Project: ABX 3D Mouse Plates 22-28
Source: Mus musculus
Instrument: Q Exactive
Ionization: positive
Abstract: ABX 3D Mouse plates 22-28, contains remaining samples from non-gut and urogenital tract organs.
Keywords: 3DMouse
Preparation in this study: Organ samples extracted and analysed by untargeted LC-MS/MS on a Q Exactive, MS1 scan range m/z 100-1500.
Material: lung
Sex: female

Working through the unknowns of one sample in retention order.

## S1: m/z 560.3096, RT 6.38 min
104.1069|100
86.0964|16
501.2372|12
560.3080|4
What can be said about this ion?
Likely the lipid LPC 18:1 (C26H52NO7P, [M+K]+). Estimated probability 0.89.
Assigned peaks: m/z 86.0964 C5H12N+; m/z 104.1069 C5H14NO+; m/z 501.2372 C23H43KO7P+; m/z 560.3080 precursor

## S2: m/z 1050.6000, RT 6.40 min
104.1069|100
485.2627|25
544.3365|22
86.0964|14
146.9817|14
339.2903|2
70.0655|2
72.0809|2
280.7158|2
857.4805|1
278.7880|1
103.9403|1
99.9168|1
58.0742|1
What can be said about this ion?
By mass alone: 104.1069 C5H14NO+, 86.0964 C5H12N+. Commonly read as 104.1069 (choline), though other structures fit.

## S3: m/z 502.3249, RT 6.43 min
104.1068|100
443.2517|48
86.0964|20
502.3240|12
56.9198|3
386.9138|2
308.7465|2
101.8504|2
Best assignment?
Ion C24H50NNaO6P+, likely [M+Na]+ of C24H50NO6P; structure open. Likely class: Glycerophospholipids. Estimated probability 0.99.
Assigned peaks: m/z 86.0964 C5H12N+; m/z 104.1068 C5H14NO+; m/z 443.2517 C21H41NaO6P+; m/z 502.3240 precursor

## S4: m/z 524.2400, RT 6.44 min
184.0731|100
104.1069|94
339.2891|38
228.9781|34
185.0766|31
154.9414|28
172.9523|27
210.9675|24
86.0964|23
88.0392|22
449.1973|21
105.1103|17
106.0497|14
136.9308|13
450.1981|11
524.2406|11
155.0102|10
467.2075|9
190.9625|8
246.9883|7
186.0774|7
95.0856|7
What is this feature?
By mass alone: 106.0497 C3H8NO3+, 104.1069 C5H14NO+, 95.0856 C7H11+, 88.0392 C3H6NO2+, 86.0964 C5H12N+. Commonly read as 104.1069 (choline), though other structures fit.

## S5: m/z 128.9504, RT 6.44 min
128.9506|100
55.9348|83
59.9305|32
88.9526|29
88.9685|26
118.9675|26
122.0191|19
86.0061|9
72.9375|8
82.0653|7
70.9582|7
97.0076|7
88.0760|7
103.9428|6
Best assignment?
Likely inorganic or metal-containing ion. Estimated probability 0.80.

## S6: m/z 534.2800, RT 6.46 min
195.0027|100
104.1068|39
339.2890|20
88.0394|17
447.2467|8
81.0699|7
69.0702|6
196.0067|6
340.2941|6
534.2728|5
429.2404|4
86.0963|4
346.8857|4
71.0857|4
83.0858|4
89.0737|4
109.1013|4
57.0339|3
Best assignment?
A weak lead: LPS 17:0, C23H46NO9P, [M+Na]+. This ion alone may not settle the call. Estimated probability 0.52.
Assigned peaks: m/z 69.0702 C5H9+; m/z 71.0857 C5H11+; m/z 81.0699 C6H9+; m/z 86.0963 C5H12N+; m/z 88.0394 C3H6NO2+; m/z 104.1068 C5H14NO+; m/z 195.0027 C3H9NaO6P+; m/z 339.2890 C21H39O3+; m/z 429.2404 C22H38O6P+; m/z 447.2467 C20H41NaO7P+

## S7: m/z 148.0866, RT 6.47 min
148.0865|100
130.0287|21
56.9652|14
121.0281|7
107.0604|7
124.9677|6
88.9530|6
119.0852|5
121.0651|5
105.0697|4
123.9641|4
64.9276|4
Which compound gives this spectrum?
Ion formula probably C8H10N3+.

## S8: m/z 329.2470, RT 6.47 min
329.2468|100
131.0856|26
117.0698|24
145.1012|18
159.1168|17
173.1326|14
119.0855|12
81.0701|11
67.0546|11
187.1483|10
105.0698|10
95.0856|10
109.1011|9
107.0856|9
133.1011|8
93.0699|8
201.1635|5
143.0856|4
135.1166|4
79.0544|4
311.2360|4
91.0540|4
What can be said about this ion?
Likely the lipid FA 22:5;O (C22H34O3, [M+H-H2O]+). Estimated probability 0.83.
Assigned peaks: m/z 67.0546 C5H7+; m/z 79.0544 C6H7+; m/z 81.0701 C6H9+; m/z 91.0540 C7H7+; m/z 93.0699 C7H9+; m/z 95.0856 C7H11+; m/z 105.0698 C8H9+; m/z 107.0856 C8H11+; m/z 109.1011 C8H13+; m/z 117.0698 C9H9+; m/z 119.0855 C9H11+; m/z 131.0856 C10H11+; m/z 133.1011 C10H13+; m/z 135.1166 C10H15+; m/z 143.0856 C11H11+; m/z 145.1012 C11H13+; m/z 159.1168 C12H15+; m/z 173.1326 C13H17+; m/z 187.1483 C14H19+; m/z 201.1635 C15H21+; m/z 311.2360 C22H31O+; m/z 329.2468 precursor

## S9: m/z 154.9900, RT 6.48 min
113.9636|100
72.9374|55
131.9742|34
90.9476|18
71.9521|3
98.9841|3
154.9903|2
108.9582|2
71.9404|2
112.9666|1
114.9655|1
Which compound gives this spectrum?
Likely inorganic or metal-containing ion. Estimated probability 0.80.

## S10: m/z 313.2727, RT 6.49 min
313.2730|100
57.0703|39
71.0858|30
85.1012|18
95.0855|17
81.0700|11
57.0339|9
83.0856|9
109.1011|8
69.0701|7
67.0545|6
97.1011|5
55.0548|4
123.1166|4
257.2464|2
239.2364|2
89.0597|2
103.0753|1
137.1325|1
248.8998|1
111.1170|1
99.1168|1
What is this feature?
Likely the lipid MG 16:0 (C19H38O4, [M+H-H2O]+). Estimated probability 0.84.
Assigned peaks: m/z 55.0548 C4H7+; m/z 57.0339 C3H5O+; m/z 57.0703 C4H9+; m/z 67.0545 C5H7+; m/z 69.0701 C5H9+; m/z 71.0858 C5H11+; m/z 81.0700 C6H9+; m/z 83.0856 C6H11+; m/z 85.1012 C6H13+; m/z 95.0855 C7H11+; m/z 97.1011 C7H13+; m/z 109.1011 C8H13+; m/z 123.1166 C9H15+; m/z 239.2364 C16H31O+; m/z 257.2464 C16H33O2+; m/z 313.2730 precursor

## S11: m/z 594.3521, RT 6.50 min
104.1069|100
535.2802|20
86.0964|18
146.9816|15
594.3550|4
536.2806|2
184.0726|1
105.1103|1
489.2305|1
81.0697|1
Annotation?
A weak lead: LPC 22:4, C30H54NO7P, [M+Na]+. Estimated probability 0.62.
Assigned peaks: m/z 86.0964 C5H12N+; m/z 104.1069 C5H14NO+; m/z 146.9816 C2H5NaO4P+; m/z 535.2802 C27H45NaO7P+; m/z 594.3550 precursor

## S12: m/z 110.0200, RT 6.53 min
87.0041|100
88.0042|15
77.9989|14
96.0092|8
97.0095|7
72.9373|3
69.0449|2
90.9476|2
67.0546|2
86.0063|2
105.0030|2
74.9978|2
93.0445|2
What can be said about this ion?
Probably not a sample metabolite as such: magnesium adduct ion, MgC2H4N3O+. This scan alone may not settle the call. Estimated probability 0.89.

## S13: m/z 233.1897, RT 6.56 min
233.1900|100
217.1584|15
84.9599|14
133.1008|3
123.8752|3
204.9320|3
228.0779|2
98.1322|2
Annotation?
The ion is C16H25O+. This scan alone may not settle the call.

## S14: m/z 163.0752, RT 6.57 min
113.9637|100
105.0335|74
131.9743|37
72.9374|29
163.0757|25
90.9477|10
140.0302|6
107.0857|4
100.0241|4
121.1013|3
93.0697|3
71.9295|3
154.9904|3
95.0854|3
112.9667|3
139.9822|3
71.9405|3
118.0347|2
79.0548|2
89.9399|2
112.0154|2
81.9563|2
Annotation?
The ion is C10H11O2+. Some main peaks are unassigned, so the spectrum may be mixed.

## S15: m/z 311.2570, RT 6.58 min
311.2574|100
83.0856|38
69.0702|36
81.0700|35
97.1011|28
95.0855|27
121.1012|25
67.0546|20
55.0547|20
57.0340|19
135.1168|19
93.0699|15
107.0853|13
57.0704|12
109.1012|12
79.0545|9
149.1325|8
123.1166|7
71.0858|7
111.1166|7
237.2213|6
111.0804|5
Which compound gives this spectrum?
A weak lead: MG 16:1, C19H36O4, [M+H-H2O]+. Estimated probability 0.53.
Assigned peaks: m/z 55.0547 C4H7+; m/z 57.0340 C3H5O+; m/z 57.0704 C4H9+; m/z 67.0546 C5H7+; m/z 69.0702 C5H9+; m/z 71.0858 C5H11+; m/z 79.0545 C6H7+; m/z 81.0700 C6H9+; m/z 83.0856 C6H11+; m/z 93.0699 C7H9+; m/z 95.0855 C7H11+; m/z 97.1011 C7H13+; m/z 107.0853 C8H11+; m/z 109.1012 C8H13+; m/z 111.0804 C7H11O+; m/z 111.1166 C8H15+; m/z 121.1012 C9H13+; m/z 123.1166 C9H15+; m/z 135.1168 C10H15+; m/z 149.1325 C11H17+; m/z 237.2213 C16H29O+; m/z 311.2574 precursor

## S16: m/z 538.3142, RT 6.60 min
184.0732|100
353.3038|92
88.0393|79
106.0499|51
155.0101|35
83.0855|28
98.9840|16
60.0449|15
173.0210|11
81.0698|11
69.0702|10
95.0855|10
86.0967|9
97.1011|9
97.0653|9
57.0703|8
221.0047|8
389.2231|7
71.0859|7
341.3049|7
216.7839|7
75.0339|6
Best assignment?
A weak lead: LPS 19:1, C25H48NO9P, [M+H]+. Estimated probability 0.67.
Assigned peaks: m/z 57.0703 C4H9+; m/z 60.0449 C2H6NO+; m/z 69.0702 C5H9+; m/z 71.0859 C5H11+; m/z 81.0698 C6H9+; m/z 83.0855 C6H11+; m/z 86.0967 C5H12N+; m/z 88.0393 C3H6NO2+; m/z 95.0855 C7H11+; m/z 97.0653 C6H9O+; m/z 97.1011 C7H13+; m/z 98.9840 H4O4P+; m/z 106.0499 C3H8NO3+; m/z 155.0101 C3H8O5P+; m/z 173.0210 C3H10O6P+; m/z 184.0732 C5H15NO4P+; m/z 221.0047 C3H10O9P+; m/z 341.3049 C21H41O3+; m/z 353.3038 C22H41O3+; m/z 389.2231 C23H34O3P+

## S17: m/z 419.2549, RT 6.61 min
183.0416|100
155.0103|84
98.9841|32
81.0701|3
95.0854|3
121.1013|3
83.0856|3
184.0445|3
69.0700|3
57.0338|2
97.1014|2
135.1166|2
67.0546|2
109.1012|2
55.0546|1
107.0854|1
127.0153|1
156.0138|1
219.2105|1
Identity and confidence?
Candidate ion formulas, none certain: C21H40O6P+, score 0.75; C26H36NaO3+, score 0.16. The first would be C21H39O6P as [M+H]+. Assuming C21H40O6P+: main product ions: 183.0416 C5H12O5P+, 155.0103 C3H8O5P+, 98.9841 H4O4P+.

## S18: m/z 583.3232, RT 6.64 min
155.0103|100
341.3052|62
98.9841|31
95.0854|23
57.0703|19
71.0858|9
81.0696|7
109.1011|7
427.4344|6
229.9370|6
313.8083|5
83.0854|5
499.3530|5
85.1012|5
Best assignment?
Likely the lipid LPI 18:0 (C27H53O12P, [M+H-H2O]+). Estimated probability 0.82.
Assigned peaks: m/z 57.0703 C4H9+; m/z 71.0858 C5H11+; m/z 81.0696 C6H9+; m/z 83.0854 C6H11+; m/z 85.1012 C6H13+; m/z 95.0854 C7H11+; m/z 98.9841 H4O4P+; m/z 109.1011 C8H13+; m/z 155.0103 C3H8O5P+; m/z 341.3052 C21H41O3+

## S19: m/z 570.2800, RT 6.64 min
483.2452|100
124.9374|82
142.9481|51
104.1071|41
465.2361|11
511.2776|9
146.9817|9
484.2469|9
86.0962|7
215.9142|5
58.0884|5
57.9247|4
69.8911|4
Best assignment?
Ion formula probably C28H45NO9P+. This scan alone may not settle the call.

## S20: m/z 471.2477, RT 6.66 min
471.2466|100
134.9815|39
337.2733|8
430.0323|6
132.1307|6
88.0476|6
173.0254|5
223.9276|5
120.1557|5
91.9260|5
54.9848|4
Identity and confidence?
[M+Na]+ of C22H41O7P; a weak lead is CCCCCC=CCC=CCCCCCCCC(=O)OCC(O)COP(=O)(O)OC or something close to it. Likely class: Glycerophospholipids. This scan alone may not settle the call. Estimated probability 0.52.
Assigned peaks: m/z 134.9815 CH5NaO4P+; m/z 337.2733 C21H37O3+; m/z 471.2466 precursor
Possible structures for C22H41O7P [M+Na]+ (probability): 0.52 CCCCCC=CCC=CCCCCCCCC(=O)OCC(O)COP(=O)(O)OC; 0.03 CCCCCC=CCC=CCCCCCCCC(=O)OC(CO)COP(=O)(O)OC (in silico); 0.45 something else

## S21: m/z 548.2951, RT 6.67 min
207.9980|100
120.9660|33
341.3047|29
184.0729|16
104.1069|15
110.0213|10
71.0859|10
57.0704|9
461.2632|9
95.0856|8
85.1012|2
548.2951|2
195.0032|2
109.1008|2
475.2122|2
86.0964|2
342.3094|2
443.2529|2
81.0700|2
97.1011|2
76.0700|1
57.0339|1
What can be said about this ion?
Likely the lipid LPS 18:0 (C24H48NO9P, [M+Na]+). Estimated probability 0.78.
Assigned peaks: m/z 57.0704 C4H9+; m/z 71.0859 C5H11+; m/z 95.0856 C7H11+; m/z 104.1069 C5H14NO+; m/z 110.0213 C3H5NNaO2+; m/z 207.9980 C3H8NNaO6P+; m/z 341.3047 C21H41O3+; m/z 461.2632 C21H43NaO7P+; m/z 548.2951 precursor

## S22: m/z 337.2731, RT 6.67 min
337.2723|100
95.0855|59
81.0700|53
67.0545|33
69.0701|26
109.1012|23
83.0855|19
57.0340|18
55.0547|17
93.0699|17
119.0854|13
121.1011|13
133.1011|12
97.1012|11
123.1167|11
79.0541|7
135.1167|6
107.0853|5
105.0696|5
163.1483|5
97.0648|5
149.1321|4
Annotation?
A weak lead: MG 18:2, C21H38O4, [M+H-H2O]+. Estimated probability 0.70.
Assigned peaks: m/z 55.0547 C4H7+; m/z 57.0340 C3H5O+; m/z 67.0545 C5H7+; m/z 69.0701 C5H9+; m/z 79.0541 C6H7+; m/z 81.0700 C6H9+; m/z 83.0855 C6H11+; m/z 93.0699 C7H9+; m/z 95.0855 C7H11+; m/z 97.0648 C6H9O+; m/z 97.1012 C7H13+; m/z 105.0696 C8H9+; m/z 107.0853 C8H11+; m/z 109.1012 C8H13+; m/z 119.0854 C9H11+; m/z 121.1011 C9H13+; m/z 123.1167 C9H15+; m/z 133.1011 C10H13+; m/z 135.1167 C10H15+; m/z 149.1321 C11H17+; m/z 163.1483 C12H19+; m/z 337.2723 precursor
